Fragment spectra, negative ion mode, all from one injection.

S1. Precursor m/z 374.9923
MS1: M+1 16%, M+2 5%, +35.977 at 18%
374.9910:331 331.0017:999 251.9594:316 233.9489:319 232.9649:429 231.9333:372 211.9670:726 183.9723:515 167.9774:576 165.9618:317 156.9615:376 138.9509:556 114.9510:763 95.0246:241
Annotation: Likely inorganic or metal-containing ion. Estimated probability 0.80. RT = 86 s Collision energy 35.

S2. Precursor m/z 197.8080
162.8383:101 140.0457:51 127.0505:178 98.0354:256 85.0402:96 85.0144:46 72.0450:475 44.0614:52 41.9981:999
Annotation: No confident formula. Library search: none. RT = 89 s Collision energy 35.

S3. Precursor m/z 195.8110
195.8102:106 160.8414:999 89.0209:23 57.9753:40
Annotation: Likely inorganic or metal-containing ion. This scan alone may not settle the call. Estimated probability 0.71. RT = 86 s Collision energy 35.

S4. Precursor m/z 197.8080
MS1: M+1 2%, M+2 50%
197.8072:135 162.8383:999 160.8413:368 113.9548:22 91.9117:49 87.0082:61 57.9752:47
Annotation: Likely inorganic or metal-containing ion. Estimated probability 0.80. RT = 86 s Collision energy 35.

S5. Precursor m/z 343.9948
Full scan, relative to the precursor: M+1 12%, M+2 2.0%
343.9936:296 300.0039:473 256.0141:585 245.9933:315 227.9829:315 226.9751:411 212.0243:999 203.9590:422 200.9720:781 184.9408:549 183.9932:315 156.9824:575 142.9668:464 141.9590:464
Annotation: Likely inorganic or metal-containing ion. Estimated probability 0.80. RT = 91 s Collision energy 35.

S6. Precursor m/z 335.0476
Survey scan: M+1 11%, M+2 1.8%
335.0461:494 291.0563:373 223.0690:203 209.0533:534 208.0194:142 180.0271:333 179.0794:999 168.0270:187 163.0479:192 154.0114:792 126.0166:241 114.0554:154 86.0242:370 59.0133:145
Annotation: Mass differences fit CO2 to 291.0563. No confident formula. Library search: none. RT = 84 s Collision energy 35.

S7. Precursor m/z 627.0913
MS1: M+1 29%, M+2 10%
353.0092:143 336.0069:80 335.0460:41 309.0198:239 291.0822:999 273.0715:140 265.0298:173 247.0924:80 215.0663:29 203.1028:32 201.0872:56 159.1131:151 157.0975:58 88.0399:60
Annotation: Tentative formulas, best first: C19H23N4O20- (score 0.15, explains 100%). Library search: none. RT = 85 s Collision energy 35.

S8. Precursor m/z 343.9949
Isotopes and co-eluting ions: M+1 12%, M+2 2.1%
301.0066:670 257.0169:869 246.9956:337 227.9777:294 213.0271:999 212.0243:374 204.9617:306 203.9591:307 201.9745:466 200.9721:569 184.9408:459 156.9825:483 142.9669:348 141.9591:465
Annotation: Likely inorganic or metal-containing ion. Estimated probability 0.80. RT = 87 s Collision energy 35.

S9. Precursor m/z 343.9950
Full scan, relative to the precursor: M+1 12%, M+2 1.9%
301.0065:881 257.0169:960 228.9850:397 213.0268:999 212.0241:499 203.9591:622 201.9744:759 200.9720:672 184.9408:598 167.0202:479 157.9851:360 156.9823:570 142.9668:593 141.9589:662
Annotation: Likely inorganic or metal-containing ion. Estimated probability 0.80. RT = 92 s Collision energy 35.

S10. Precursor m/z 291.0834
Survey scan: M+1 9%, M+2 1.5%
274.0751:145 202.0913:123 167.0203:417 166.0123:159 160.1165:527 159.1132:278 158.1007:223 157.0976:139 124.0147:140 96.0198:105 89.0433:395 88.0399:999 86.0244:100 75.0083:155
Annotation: Likely EDTA, O=C(O)CN(CCN(CC(=O)O)CC(=O)O)CC(=O)O or a close isomer (C10H16N2O8, [M-H]-). RT = 88 s Collision energy 35.

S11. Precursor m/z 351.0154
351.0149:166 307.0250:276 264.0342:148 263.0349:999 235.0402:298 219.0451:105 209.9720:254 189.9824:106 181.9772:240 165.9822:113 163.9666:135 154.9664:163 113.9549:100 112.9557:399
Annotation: Mass differences fit CO2 to 307.0250. Tentative formulas, best first: C12H13Cl2N2O6- (score 0.30, explains 88%). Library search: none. RT = 85 s Collision energy 35.

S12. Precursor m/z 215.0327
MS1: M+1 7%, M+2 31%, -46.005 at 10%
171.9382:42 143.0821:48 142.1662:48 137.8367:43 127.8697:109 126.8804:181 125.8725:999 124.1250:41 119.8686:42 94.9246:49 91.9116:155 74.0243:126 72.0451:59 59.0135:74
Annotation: Likely inorganic or metal-containing ion. Estimated probability 0.80. RT = 88 s Collision energy 35.

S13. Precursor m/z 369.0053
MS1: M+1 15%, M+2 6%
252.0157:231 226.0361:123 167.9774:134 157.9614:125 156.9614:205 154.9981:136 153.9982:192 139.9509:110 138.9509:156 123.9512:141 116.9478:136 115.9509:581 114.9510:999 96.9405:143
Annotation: Likely inorganic or metal-containing ion. Estimated probability 0.80. RT = 90 s Collision energy 35.

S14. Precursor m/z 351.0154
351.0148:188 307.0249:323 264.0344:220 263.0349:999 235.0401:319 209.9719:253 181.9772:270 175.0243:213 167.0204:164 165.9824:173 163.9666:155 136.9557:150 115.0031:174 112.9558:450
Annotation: Mass differences fit CO2 to 307.0249. Tentative formulas, best first: C12H13Cl2N2O6- (score 0.34, explains 87%). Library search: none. RT = 88 s Collision energy 35.

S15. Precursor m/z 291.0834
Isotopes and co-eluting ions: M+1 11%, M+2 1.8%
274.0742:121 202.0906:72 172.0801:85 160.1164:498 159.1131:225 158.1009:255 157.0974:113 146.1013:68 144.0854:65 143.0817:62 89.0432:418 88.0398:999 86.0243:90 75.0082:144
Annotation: Likely EDTA, O=C(O)CN(CCN(CC(=O)O)CC(=O)O)CC(=O)O or a close isomer (C10H16N2O8, [M-H]-). Estimated probability 0.89. RT = 84 s Collision energy 35.
Assigned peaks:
- 75.0082 = C2H3O3-
- 86.0243 = C3H4NO2-
- 88.0398 = C3H6NO2-
- 143.0817 = C6H11N2O2-
- 157.0974 = C7H13N2O2-
- 159.1131 = C7H15N2O2-
Chance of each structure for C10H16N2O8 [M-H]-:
- EDTA, O=C(O)CN(CCN(CC(=O)O)CC(=O)O)CC(=O)O 44%
- CC(N(CC(=O)O)CC(=O)O)N(CC(=O)O)CC(=O)O 5%
- O=COCN(CCN(CC(=O)O)CC(=O)O)CC(=O)O 4%
- other 47%

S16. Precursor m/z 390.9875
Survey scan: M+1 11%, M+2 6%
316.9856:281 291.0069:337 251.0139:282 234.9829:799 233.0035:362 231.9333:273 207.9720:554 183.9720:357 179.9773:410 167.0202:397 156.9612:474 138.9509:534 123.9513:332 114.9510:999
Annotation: Likely inorganic or metal-containing ion. Estimated probability 0.80. RT = 89 s Collision energy 35.

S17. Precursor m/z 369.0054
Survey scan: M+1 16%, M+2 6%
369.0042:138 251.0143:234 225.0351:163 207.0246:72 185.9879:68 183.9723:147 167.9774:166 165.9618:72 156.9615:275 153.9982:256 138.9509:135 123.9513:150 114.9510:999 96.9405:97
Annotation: Likely inorganic or metal-containing ion. Estimated probability 0.80. RT = 84 s Collision energy 35.

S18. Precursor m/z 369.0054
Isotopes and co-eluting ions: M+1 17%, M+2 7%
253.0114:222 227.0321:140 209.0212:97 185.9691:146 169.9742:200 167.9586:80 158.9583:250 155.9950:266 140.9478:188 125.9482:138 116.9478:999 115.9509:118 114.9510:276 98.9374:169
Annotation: Likely inorganic or metal-containing ion. Estimated probability 0.80. RT = 86 s Collision energy 35.

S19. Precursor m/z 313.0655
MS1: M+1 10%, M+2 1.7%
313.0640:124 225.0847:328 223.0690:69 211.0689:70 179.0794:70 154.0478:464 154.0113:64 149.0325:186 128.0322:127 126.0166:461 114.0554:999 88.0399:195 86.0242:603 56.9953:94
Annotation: [M+Na-2H]- of C10H16N2O8; best candidate, uncertain: EDTA, O=C(O)CN(CCN(CC(=O)O)CC(=O)O)CC(=O)O. This ion alone may not settle the call. Estimated probability 0.62. RT = 85 s Collision energy 35.
Assigned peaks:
- 56.9953 = H2NaO2-
- 86.0242 = C3H4NO2-
- 88.0399 = C3H6NO2-
- 114.0554 = C5H8NO2-
- 126.0166 = C3H5NNaO3-
- 128.0322 = C3H7NNaO3-
- 149.0325 = C5H6N2NaO2-
- 154.0113 = C4H5NNaO4-
- 154.0478 = C5H9NNaO3-
- 179.0794 = C7H12N2NaO2-
- 211.0689 = C7H12N2NaO4-
- 223.0690 = C8H12N2NaO4- (loss of C2H2O4)
- 225.0847 = C8H14N2NaO4- (loss of C2O4)
- 313.0640 = precursor

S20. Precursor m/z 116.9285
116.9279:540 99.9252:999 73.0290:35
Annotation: Likely inorganic or metal-containing ion. This scan alone may not settle the call. Estimated probability 0.78. RT = 91 s Collision energy 35.

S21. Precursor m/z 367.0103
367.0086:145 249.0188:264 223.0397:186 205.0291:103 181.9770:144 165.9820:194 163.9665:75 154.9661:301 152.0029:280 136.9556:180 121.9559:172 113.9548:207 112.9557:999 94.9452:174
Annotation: Likely metal adduct ion. Estimated probability 0.56. RT = 92 s Collision energy 35.

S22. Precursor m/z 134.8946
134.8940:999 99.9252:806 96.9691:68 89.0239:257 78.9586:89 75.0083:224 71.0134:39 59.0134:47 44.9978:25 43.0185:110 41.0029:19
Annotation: Likely inorganic or metal-containing ion. This scan alone may not settle the call. Estimated probability 0.78. RT = 83 s Collision energy 35.

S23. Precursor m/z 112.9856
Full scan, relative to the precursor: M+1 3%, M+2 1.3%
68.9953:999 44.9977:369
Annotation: [M-H]- of C2HF3O2, probably Trifluoroacetic acid, O=C(O)C(F)(F)F. Estimated probability 0.81. RT = 83 s Collision energy 35.
Assigned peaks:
- 68.9953 = CF3- (loss of CO2)
Chance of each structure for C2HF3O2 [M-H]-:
- Trifluoroacetic acid, O=C(O)C(F)(F)F 81%
- other 19%

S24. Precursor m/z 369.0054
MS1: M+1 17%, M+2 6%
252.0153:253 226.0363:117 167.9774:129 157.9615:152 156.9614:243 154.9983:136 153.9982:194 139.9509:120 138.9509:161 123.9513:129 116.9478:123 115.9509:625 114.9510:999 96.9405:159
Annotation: Likely inorganic or metal-containing ion. Estimated probability 0.80. RT = 84 s Collision energy 35.

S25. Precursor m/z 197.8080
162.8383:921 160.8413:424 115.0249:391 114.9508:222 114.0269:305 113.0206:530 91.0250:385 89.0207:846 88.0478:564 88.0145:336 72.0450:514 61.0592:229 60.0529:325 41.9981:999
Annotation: Likely inorganic or metal-containing ion. This scan alone may not settle the call. Estimated probability 0.71. RT = 92 s Collision energy 35.

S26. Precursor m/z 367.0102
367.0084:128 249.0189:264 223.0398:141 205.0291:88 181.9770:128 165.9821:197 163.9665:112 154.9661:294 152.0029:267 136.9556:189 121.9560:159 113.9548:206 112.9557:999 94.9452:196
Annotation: Likely metal adduct ion. Estimated probability 0.56. RT = 84 s Collision energy 35.

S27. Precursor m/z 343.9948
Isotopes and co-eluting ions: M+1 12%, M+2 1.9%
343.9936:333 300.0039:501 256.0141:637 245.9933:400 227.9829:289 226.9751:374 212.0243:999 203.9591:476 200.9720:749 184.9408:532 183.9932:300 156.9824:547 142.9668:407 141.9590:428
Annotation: Likely inorganic or metal-containing ion. Estimated probability 0.80. RT = 87 s Collision energy 35.

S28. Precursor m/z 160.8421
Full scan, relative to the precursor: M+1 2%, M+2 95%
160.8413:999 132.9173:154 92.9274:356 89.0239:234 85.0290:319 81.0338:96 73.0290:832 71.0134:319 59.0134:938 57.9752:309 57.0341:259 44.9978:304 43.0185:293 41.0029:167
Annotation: No confident formula. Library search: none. RT = 86 s Collision energy 35.

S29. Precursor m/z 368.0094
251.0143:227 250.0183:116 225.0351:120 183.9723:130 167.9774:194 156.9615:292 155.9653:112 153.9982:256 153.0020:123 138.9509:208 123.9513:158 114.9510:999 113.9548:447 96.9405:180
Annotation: Likely inorganic or metal-containing ion. Estimated probability 0.80. RT = 85 s Collision energy 35.

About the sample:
Species: Homo sapiens
Acquired on: Thermo Orbitrap Fusion Lumos Tribrid
Study design: Bone marrow serum from leukemia patients 28 days after CD19 CAR T cell therapy was profiled by untargeted metabolomics. The design compares long-term with short-term responders to find immunometabolic determinants of lasting response.
Run details: time: day 28 after CAR T infusion; material: bone marrow serum; treatment: CD19 CAR T cell therapy; method: reversed-phase negative; clinical group: leukemia, short-term responder to CD19 CAR T therapy
Dataset: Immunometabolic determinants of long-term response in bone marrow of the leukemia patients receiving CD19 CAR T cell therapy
